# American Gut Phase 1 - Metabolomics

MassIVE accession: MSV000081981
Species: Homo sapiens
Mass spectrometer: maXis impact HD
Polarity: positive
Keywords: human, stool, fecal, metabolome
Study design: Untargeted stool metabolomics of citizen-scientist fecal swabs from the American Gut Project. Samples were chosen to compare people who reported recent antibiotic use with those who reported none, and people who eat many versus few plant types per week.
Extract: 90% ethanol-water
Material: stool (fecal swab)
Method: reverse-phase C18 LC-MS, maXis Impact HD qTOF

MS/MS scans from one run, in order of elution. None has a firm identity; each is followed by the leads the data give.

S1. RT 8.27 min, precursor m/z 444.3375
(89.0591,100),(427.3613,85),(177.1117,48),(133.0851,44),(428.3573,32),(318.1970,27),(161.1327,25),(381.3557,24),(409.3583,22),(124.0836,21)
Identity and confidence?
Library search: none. Formula: undetermined. By mass alone: 89.0591 C4H9O2+.

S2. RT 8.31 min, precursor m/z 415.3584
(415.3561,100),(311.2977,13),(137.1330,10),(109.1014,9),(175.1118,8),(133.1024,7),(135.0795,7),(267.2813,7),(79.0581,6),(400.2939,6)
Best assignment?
Ion formula probably C28H47O2+. A better scan would help confirm this.

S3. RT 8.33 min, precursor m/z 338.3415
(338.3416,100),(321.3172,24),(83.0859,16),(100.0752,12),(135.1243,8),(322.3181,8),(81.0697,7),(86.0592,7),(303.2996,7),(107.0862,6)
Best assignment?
Ion formula C22H44NO+; adduct and structure open.

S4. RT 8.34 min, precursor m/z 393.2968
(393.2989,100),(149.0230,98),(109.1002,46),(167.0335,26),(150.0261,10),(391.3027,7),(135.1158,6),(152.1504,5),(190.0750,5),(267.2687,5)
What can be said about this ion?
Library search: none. Tentative formulas, best first: C22H42NaO4+, score 0.10. By mass alone: 135.1158 C10H15+, 109.1002 C8H13+.

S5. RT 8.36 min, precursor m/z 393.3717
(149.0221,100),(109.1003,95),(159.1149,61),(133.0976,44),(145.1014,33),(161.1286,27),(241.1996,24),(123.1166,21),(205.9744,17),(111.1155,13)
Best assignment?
Ion formula probably C26H49O2+.

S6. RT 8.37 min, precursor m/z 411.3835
(109.1007,100) C8H13+,(127.1095,20),(283.2654,15),(119.0854,12) C9H11+,(149.1356,10),(117.0696,9) C9H9+,(121.1031,9),(291.3050,9) C21H39+ (C5H12O3 lost),(252.1534,8),(81.0697,8) C6H9+
Which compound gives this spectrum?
Ion formula probably C26H51O3+. (p = 0.82)

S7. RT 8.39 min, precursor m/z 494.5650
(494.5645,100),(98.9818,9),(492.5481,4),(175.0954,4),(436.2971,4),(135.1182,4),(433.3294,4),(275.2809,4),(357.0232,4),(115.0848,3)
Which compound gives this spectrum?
Ion formula probably C34H72N+.

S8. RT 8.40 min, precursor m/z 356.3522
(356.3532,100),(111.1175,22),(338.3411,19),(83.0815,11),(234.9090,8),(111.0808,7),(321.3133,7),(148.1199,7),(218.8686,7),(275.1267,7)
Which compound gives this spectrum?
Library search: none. Formula: undetermined. Neutral losses: H2O to 338.3411, H2O + NH3 to 321.3133. By mass alone: 111.0808 C7H11O+.

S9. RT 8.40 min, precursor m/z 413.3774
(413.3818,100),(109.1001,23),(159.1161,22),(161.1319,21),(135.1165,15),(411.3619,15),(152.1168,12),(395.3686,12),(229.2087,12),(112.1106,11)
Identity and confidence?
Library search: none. Formula: undetermined. By mass alone: 161.1319 C12H17+, 159.1161 C12H15+, 152.1168 C8H14N3+, 135.1165 C10H15+, 109.1001 C8H13+.

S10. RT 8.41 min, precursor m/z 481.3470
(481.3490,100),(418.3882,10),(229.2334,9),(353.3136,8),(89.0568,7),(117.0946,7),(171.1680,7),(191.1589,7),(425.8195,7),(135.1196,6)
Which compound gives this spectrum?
Ion formula probably C26H50NaO6+. This ion alone may not settle the call.

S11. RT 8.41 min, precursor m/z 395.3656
(395.3673,100) C29H47+ precursor,(159.1164,13) C12H15+,(145.1007,11) C11H13+,(133.1008,11) C10H13+,(81.0689,8) C6H9+,(255.2094,7) C19H27+ (C10H20 lost),(117.0694,6) C9H9+,(199.1497,5),(160.1207,4),(161.1340,4)
Which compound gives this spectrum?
Ion formula probably C29H47+. Class: Steroids and steroid derivatives. (p = 0.88).
Ranked candidates: Ikshusterol, CCC(CCC(C)C1CCC2C3C(O)C=C4CC(O)CCC4(C)C3CCC12C)C(C)C as [M+H-2H2O]+ (0.19); Stigmast-4-ene-3,6-diol, CCC(CCC(C)C1CCC2C3CC(O)C4=CC(O)CCC4(C)C3CCC12C)C(C)C as [M+H-2H2O]+ (0.04); CCC(CCC(C)C1CCC2C3C=CC4=CC=CCC4(C)C3CCC12C)C(C)C as [M+H]+ (0.04); something else (0.73)

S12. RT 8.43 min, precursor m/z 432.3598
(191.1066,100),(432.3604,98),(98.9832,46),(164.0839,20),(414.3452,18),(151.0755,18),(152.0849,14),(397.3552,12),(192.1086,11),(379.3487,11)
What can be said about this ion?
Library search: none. Formula: undetermined. By mass alone: 151.0755 C9H11O2+.

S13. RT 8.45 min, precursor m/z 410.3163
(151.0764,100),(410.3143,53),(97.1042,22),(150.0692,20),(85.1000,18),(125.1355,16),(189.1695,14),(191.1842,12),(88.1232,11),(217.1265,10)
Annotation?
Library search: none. Formula: undetermined. By mass alone: 85.1000 C6H13+.

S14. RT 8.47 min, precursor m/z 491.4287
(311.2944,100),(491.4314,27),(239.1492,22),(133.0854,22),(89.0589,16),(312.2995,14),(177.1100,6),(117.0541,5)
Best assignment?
Ion formula C28H59O6+; adduct and structure open.

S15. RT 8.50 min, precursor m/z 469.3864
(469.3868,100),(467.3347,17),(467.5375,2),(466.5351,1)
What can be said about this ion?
Ion formula probably C26H54NaO5+. This ion alone may not settle the call.

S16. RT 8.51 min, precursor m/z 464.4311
(447.4043,100) C26H55O5+ (NH3 lost),(311.2927,43),(195.1225,20) C8H19O5+,(133.0845,20),(448.4063,20),(312.2979,19),(89.0567,16),(449.4103,13),(117.0525,10),(83.0798,7)
What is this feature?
Ion formula probably C26H58NO5+. (p = 0.65).
Ranked candidates for C26H54O5 [M+NH4]+: 2-[2-[2-(2-octadecoxyethoxy)ethoxy]ethoxy]ethanol, CCCCCCCCCCCCCCCCCCOCCOCCOCCOCCO (0.38); something else (0.62)

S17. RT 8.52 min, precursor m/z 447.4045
(447.4028,100) C26H55O5+ precursor,(311.2951,58),(195.1226,58) C8H19O5+,(89.0586,56),(133.0858,40),(177.1107,17),(85.1003,15) C6H13+,(312.2960,9),(111.1144,7),(151.0975,5)
Which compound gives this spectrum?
Ion formula C26H55O5+; adduct and structure open. Class: Organooxygen compounds. (p = 0.95)

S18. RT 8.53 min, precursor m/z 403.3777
(151.0968,100) C6H15O4+,(89.0591,97),(133.0847,57),(403.3759,41) C24H51O4+ precursor,(107.0706,16) C4H11O3+,(85.1002,15) C6H13+,(113.1328,11) C8H17+,(99.1153,11),(152.0997,8),(83.0829,5)
Identity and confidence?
C24H51O4+; most likely C24H50O4 as [M+H]+. No structure assigned. A better scan would help confirm this. (p = 0.87).
Ranked candidates for C24H50O4 [M+H]+: 2-[2-(2-octadecoxyethoxy)ethoxy]ethanol, CCCCCCCCCCCCCCCCCCOCCOCCOCCO (0.31); something else (0.69)

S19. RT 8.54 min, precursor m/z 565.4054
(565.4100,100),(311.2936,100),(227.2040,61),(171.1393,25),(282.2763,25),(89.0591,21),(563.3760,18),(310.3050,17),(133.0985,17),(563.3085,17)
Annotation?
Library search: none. Formula: undetermined. By mass alone: 89.0591 C4H9O2+.

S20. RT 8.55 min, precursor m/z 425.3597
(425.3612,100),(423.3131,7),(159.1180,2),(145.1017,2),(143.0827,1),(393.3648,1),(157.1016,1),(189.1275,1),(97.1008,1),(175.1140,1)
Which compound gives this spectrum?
Ion formula probably C26H49O4+. A better scan would help confirm this.

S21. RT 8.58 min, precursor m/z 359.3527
(107.0693,100) C4H11O3+,(89.0584,42),(85.1005,13) C6H13+,(357.2655,12),(134.0792,7),(359.3492,7) C22H47O3+ precursor,(357.1827,6),(119.0682,5),(357.2377,5),(141.1618,4)
Annotation?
C22H47O3+; most likely C22H46O3 as [M+H]+. No structure assigned. A better scan would help confirm this. (p = 0.90).
Ranked candidates for C22H46O3 [M+H]+: 2-(2-octadecoxyethoxy)ethanol, CCCCCCCCCCCCCCCCCCOCCOCCO (0.41); 2-[2-(16-methylheptadecoxy)ethoxy]ethanol, CC(C)CCCCCCCCCCCCCCCOCCOCCO (0.03); 2-methoxy-3-octadecoxypropan-1-ol, CCCCCCCCCCCCCCCCCCOCC(CO)OC (0.03); something else (0.53)

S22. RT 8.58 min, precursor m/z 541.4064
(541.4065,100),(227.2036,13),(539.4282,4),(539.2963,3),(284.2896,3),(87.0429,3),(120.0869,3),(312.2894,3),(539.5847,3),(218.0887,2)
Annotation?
Ion formula probably C29H58NaO7+. This ion alone may not settle the call.

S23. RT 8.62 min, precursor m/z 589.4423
(117.0912,100) C6H13O2+,(175.1326,61) C9H19O3+,(115.1111,53) C7H15O+,(339.3321,26),(173.1539,22) C10H21O2+,(115.0752,21) C6H11O2+,(233.1728,19) C12H25O4+,(99.0798,16) C6H11O+,(407.2962,10),(291.2140,9) C15H31O5+
Which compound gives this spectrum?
Ion formula probably C36H61O6+. A better scan would help confirm this. (p = 0.83)

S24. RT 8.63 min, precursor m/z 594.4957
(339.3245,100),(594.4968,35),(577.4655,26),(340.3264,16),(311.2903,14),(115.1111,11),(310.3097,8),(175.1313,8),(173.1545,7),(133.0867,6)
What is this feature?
C32H68NO8+; most likely C32H64O8 as [M+NH4]+. No structure assigned. Much of the strong signal is not assigned to this ion.

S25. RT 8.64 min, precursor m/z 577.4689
(339.3245,100) C22H43O2+,(340.3302,22),(557.4567,15),(559.4684,7),(577.4668,7) C32H65O8+ precursor,(279.2299,6) C18H31O2+,(575.4747,5)
Identity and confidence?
Ion formula probably C32H65O8+. A better scan would help confirm this. (p = 0.78).
Ranked candidates for C32H64O8 [M+H]+: CCCCCCCCCCCCCCCCCC(=O)OCCCCOCCOCCOCCOCCOCCO (0.15); CCCCCCCCC=CCCCCCCCCOCCOCCOCCOCCOCCOCCOCCO (0.03); something else (0.82)

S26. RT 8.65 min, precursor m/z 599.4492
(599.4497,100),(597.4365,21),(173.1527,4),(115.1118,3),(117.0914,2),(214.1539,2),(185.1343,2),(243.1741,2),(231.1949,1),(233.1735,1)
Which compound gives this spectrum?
Ion formula probably C32H64NaO8+. This ion alone may not settle the call.

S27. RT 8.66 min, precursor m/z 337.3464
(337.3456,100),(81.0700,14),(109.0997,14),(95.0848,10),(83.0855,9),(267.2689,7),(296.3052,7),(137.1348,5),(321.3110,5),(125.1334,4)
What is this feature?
Tentatively the lipid FOH 23:2 (C23H44O, [M+H]+).

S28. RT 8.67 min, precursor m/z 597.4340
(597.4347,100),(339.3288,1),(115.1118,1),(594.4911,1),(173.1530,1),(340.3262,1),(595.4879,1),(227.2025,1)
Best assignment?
Ion formula probably C32H62NaO8+. This ion alone may not settle the call.

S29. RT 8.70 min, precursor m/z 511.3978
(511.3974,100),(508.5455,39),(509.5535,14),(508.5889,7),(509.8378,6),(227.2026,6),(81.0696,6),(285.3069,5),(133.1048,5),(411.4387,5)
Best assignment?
Ion formula probably C28H56NaO6+. A better scan would help confirm this.

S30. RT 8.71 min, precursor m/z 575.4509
(255.2318,100) C16H31O2+,(171.1379,84) C10H19O2+,(227.1999,68) C14H27O2+,(199.1680,66) C12H23O2+,(256.2326,17),(557.4536,17),(559.4675,13),(200.1712,12),(228.2037,10),(172.1394,9)
Annotation?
Ion formula probably C32H63O8+. (p = 0.64).
Ranked candidates for C32H62O8 [M+H]+: CCCCCCCCCCCCCC(=O)OCCOCCOCCOCCOCCOC(=O)CCCCCCC (in silico) (0.16); something else (0.84)

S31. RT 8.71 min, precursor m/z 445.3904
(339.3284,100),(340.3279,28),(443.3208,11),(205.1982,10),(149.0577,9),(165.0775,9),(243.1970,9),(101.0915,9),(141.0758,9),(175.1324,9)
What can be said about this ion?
Ion formula probably C26H53O5+. A better scan would help confirm this.

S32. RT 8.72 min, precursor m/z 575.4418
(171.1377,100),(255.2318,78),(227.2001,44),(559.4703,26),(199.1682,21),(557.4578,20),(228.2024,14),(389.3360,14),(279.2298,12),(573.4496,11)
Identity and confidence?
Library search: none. Tentative formulas, best first: C34H59N2O5+, score 0.30. By mass alone: 171.1377 C10H19O2+.

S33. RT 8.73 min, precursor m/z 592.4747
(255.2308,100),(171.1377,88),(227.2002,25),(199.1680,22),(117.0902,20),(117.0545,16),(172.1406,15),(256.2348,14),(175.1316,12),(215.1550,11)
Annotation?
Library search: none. Tentative formulas, best first: C36H66NO3S+, score 0.66. The first would be C36H65NO3S as [M+H]+. Under C36H66NO3S+: main product ions: 255.2308 C16H31O2+, 227.2002 C14H27O2+, 199.1680 C12H23O2+, 175.1316 C9H19O3+, 171.1377 C10H19O2+, 117.0902 C6H13O2+, 117.0545 C5H9O3+.

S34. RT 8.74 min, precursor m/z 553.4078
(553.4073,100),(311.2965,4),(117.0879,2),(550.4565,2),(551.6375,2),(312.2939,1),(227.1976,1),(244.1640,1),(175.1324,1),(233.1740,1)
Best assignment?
Ion formula probably C30H58NaO7+. A better scan would help confirm this.
